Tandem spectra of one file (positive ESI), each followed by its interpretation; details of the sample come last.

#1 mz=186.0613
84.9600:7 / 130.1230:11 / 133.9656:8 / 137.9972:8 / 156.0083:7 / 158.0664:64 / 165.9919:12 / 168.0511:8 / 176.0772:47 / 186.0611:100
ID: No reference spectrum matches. No formula scored well. Mass differences fit H2O to 168.0511, CO to 158.0664. RT 0.8 min.

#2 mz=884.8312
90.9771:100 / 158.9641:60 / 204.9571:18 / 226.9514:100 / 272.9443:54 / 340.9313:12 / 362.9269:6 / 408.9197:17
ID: Probably not a sample metabolite as such: salt cluster ion, C12H23O24S2PNa7K2+. RT 0.9 min.

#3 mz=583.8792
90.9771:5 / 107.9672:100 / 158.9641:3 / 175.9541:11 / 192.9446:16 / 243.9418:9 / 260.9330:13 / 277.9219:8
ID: Likely inorganic or metal-containing ion. RT 0.9 min.

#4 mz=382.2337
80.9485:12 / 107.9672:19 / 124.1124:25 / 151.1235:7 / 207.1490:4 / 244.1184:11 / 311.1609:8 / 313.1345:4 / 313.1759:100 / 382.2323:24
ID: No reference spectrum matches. Tentative formulas, best first: C19H32N3O5+, score 0.58. Top candidate: [M+H]+ of C19H31N3O5. Assuming C19H32N3O5+: main product ions: 313.1759 C15H25N2O5+, 311.1609 C15H23N2O5+, 244.1184 C11H18NO5+, 151.1235 C9H15N2+, 124.1124 C8H14N+. RT 0.9 min.

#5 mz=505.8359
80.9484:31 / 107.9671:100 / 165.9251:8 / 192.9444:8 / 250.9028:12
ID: Likely inorganic or metal-containing ion. RT 1.0 min.

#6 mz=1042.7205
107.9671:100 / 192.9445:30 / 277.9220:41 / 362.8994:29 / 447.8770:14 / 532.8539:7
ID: Probably not a sample metabolite as such: salt cluster ion, N12O36Na13+. RT 1.0 min.

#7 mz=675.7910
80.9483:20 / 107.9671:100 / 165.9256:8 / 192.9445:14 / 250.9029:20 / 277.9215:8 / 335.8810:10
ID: Likely inorganic or metal-containing ion. RT 1.0 min.

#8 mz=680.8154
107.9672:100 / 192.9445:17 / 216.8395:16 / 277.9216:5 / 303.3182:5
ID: Likely inorganic or metal-containing ion. RT 1.0 min.

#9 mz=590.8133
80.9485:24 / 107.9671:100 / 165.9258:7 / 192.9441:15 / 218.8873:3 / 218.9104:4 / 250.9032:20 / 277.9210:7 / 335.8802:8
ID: Likely inorganic or metal-containing ion. RT 1.0 min.

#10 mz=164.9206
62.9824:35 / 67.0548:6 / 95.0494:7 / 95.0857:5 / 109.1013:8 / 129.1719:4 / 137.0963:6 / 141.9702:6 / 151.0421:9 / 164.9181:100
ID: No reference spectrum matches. No formula scored well. RT 1.1 min.

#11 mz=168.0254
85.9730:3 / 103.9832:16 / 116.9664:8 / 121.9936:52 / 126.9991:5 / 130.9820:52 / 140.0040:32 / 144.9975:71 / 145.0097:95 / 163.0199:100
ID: Probably not a sample metabolite as such: magnesium adduct ion, MgC4H6N3O3+. RT 1.1 min.

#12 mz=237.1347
81.0453:35 (C4H5N2+) / 88.0764:8 (C4H10NO+) / 122.0716:61 (C6H8N3+) / 123.0792:28 (C6H9N3+•) / 124.0870:23 (C6H10N3+) / 126.0552:9 (C6H8NO2+) / 192.1133:7 (C10H14N3O+) / 209.1396:72 (C10H17N4O+) / 216.9059:27 / 237.1349:100 (C11H17N4O2+ precursor)
ID: Likely formula C11H16N4O2 ([M+H]+, ion C11H17N4O2+). RT 1.2 min.
Candidates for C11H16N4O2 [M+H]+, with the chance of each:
CC(=O)C(C)N(C=O)Cc1cnc(C)nc1N (in silico) (0.16)
CC(=CCO)N(C=O)Cc1cnc(C)nc1N (in silico) (0.04)
other (0.80)

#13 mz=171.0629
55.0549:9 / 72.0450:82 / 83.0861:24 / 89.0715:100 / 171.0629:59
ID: Tentative composition C6H12NaO4+. Some main peaks are unassigned, so the spectrum may be mixed. RT 1.2 min.

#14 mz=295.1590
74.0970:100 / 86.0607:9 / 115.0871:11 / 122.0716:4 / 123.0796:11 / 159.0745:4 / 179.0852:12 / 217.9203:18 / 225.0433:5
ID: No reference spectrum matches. No formula scored well. Low-mass fragments fit 115.0871 C5H11N2O+, 86.0607 C4H8NO+, 74.0970 C4H12N+. RT 1.2 min.

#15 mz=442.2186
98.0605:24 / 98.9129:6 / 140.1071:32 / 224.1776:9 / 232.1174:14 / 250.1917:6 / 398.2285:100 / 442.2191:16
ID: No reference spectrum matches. Tentative formulas, best first: C20H32N3O8+, score 0.39. Low-mass fragments fit 140.1071 C8H14NO+, 98.0605 C5H8NO+. RT 1.3 min.

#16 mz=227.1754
70.0659:17 (C4H8N+) / 83.0611:38 (C4H7N2+) / 84.0450:25 (C4H6NO+) / 86.0969:27 (C5H12N+) / 117.0549:10 / 125.0713:88 (C6H9N2O+) / 156.1021:38 (C8H14NO2+) / 158.1173:69 (C8H16NO2+) / 220.2262:25 / 227.1753:100 (C12H23N2O2+ precursor)
ID: Tentative composition C12H23N2O2+. RT 1.5 min.

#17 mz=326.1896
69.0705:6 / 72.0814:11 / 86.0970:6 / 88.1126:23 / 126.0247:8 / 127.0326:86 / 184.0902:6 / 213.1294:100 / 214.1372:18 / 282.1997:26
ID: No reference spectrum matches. Tentative formulas, best first: C16H28N3O2S+, score 0.77. Top candidate: [M+H]+ of C16H27N3O2S. Assuming C16H28N3O2S+: peaks explained: 282.1997 C15H28N3S+, 214.1372 C10H20N3S+, 184.0902 C8H14N3S+, 127.0326 C5H7N2S+, 88.1126 C5H14N+, 86.0970 C5H12N+, 72.0814 C4H10N+, 69.0705 C5H9+. Mass differences fit CO2 to 282.1997. RT 1.5 min.

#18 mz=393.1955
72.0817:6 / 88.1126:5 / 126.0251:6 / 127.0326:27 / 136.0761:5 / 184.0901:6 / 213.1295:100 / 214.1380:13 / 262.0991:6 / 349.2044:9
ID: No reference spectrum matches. Tentative formulas, best first: C19H29N4O3S+, score 0.24. Low-mass fragments fit 136.0761 C8H10NO+, 88.1126 C5H14N+. RT 1.5 min.

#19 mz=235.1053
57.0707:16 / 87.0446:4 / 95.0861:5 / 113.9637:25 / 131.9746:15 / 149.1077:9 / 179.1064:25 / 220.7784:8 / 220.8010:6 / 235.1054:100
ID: The ion is C10H16N2NaO3+. This ion alone may not settle the call. RT 1.8 min.

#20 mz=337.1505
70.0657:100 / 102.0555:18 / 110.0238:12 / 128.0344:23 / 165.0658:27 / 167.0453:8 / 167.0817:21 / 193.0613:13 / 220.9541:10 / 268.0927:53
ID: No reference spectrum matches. Tentative formulas, best first: C15H21N4O5+, score 0.78. Top candidate: [M+H]+ of C15H20N4O5. Assuming C15H21N4O5+: peaks explained: 268.0927 C11H14N3O5+, 193.0613 C9H9N2O3+, 167.0817 C8H11N2O2+, 167.0453 C7H7N2O3+, 165.0658 C8H9N2O2+, 128.0344 C5H6NO3+, 110.0238 C5H4NO2+, 102.0555 C4H8NO2+, 70.0657 C4H8N+. RT 1.8 min.

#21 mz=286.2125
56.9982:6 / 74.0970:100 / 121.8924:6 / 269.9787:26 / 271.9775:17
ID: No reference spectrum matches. Tentative formulas, best first: C14H28N3O3+, score 0.10. Low-mass fragments fit 74.0970 C4H12N+. RT 2.0 min.

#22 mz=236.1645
51.9670:4 / 91.0547:100 (C7H7+) / 101.0602:8 (C5H9O2+) / 144.1017:26 (C7H14NO2+) / 181.0400:6 / 202.9502:5 / 236.1648:60 (C14H22NO2+ precursor)
ID: Likely formula C14H22NO2 ([M]+, ion C14H22NO2+). RT 2.0 min.
Candidates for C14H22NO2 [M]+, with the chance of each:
C[N+](C)(CCCCC(=O)O)Cc1ccccc1 (in silico) (0.17)
other (0.83)

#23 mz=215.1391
55.0551:5 (C4H7+) / 70.0658:14 (C4H8N+) / 72.0814:69 (C4H10N+) / 74.0972:4 / 116.0708:100 (C5H10NO2+)
ID: Likely Valylproline, CC(C)C(N)C(=O)N1CCCC1C(=O)O or a close isomer (C10H18N2O3, [M+H]+). RT 2.6 min.
Candidates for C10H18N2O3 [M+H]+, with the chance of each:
Valylproline, CC(C)C(N)C(=O)N1CCCC1C(=O)O (0.76)
other (0.24)

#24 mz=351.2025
70.0658:100 (C4H8N+) / 74.0969:7 (C4H12N+) / 129.8499:3 / 209.0556:55 (C9H9N2O4+)
ID: Tentative composition C17H27N4O4+. RT 2.9 min.

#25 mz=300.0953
70.0660:6 (C4H8N+) / 89.0602:31 (C4H9O2+) / 133.0859:11 / 187.0479:6 (C8H8N2NaO2+) / 200.8443:4 / 224.2010:4 / 231.0375:11 (C9H8N2NaO4+) / 261.0858:3 (C11H14N2NaO4+) / 300.0956:100 (C13H15N3NaO4+ precursor)
ID: Tentative composition C13H15N3NaO4+. RT 3.0 min.

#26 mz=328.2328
89.0602:100 (C4H9O2+) / 133.0861:50 (C6H13O3+) / 177.1119:14 (C8H17O4+) / 283.1749:19 (C12H27O7+) / 318.9965:4
ID: [M+NH4]+ of C14H30O7; best candidate, uncertain: CCOCCOCCOCCOCCOCCOCCO. Likely class: Organooxygen compounds. RT 3.0 min.
Candidates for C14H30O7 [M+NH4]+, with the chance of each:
CCOCCOCCOCCOCCOCCOCCO (0.62)
other (0.38)

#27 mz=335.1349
70.0657:100 (C4H8N+) / 209.0556:42 (C9H9N2O4+) / 220.0713:12 (C10H10N3O3+) / 266.0771:6 (C11H12N3O5+)
ID: Likely formula C15H18N4O5 ([M+H]+, ion C15H19N4O5+). RT 3.4 min.

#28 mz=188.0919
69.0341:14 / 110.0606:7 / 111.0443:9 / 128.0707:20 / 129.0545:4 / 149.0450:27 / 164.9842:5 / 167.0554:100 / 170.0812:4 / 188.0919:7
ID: Likely siloxane background ion. RT 3.6 min.

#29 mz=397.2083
70.0657:100 (C4H8N+) / 72.0815:23 (C4H10N+) / 102.0554:6 (C4H8NO2+) / 183.0761:6 (C8H11N2O3+) / 197.0914:5 / 211.0717:9 (C9H11N2O4+) / 218.1898:13 / 229.0828:6 (C9H13N2O5+) / 237.2274:4 / 298.1393:23
ID: Likely formula C18H28N4O6 ([M+H]+, ion C18H29N4O6+). RT 3.7 min.

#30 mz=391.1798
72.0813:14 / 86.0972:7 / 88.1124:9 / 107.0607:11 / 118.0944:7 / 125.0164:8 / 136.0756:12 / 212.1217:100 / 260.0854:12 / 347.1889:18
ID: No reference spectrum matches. No formula scored well. Low-mass fragments fit 136.0756 C8H10NO+, 107.0607 C6H7N2+, 88.1124 C5H14N+, 86.0972 C5H12N+, 72.0813 C4H10N+. RT 3.8 min.

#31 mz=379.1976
70.0657:48 (C4H8N+) / 72.0814:15 (C4H10N+) / 165.0656:12 (C8H9N2O2+) / 211.0712:100 (C9H11N2O4+) / 224.1984:7 / 266.2635:8 / 280.1289:54 / 297.0287:7 / 323.2774:7 / 379.1920:9
ID: Tentative composition C18H27N4O5+. Likely class: Carboxylic acids and derivatives. RT 3.8 min.

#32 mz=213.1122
88.0762:41 / 107.0858:57 (C8H11+) / 121.1012:29 (C9H13+) / 135.0795:11 / 147.0803:13 (C10H11O+) / 149.0958:34 (C10H13O+) / 153.0915:9 (C9H13O2+) / 165.0909:11 (C10H13O2+) / 177.0907:38 (C11H13O2+) / 213.1121:100 (C11H17O4+ precursor)
ID: Likely formula C11H16O4 ([M+H]+, ion C11H17O4+). RT 3.9 min.

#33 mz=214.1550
72.0813:26 (C4H10N+) / 95.0494:5 (C6H7O+) / 98.0605:7 (C5H8NO+) / 100.0760:19 (C5H10NO+) / 127.0867:10 (C6H11N2O+) / 141.0003:16 / 158.0268:4 / 169.1335:100 (C9H17N2O+) / 186.1599:32 (C9H20N3O+) / 214.1551:52 (C10H20N3O2+ precursor)
ID: Tentative composition C10H20N3O2+. RT 4.0 min.
Candidates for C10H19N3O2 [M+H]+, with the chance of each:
O=CNCCCCNC(=O)C1CCCN1 (in silico) (0.11)
NCCCCNC(=O)C1CCCN1C=O (in silico) (0.03)
other (0.86)

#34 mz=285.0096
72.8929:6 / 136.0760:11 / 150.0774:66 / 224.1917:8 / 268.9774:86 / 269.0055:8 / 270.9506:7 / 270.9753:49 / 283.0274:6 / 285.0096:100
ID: Likely inorganic or metal-containing ion. A better scan would help confirm this. RT 4.0 min.

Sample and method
Organism or sample type: Desmonostoc sp. PCC 7906
Acquired on: Q Exactive HF
Material: culture supernatant (SPE)
Extract: solid-phase extraction of supernatant
Method: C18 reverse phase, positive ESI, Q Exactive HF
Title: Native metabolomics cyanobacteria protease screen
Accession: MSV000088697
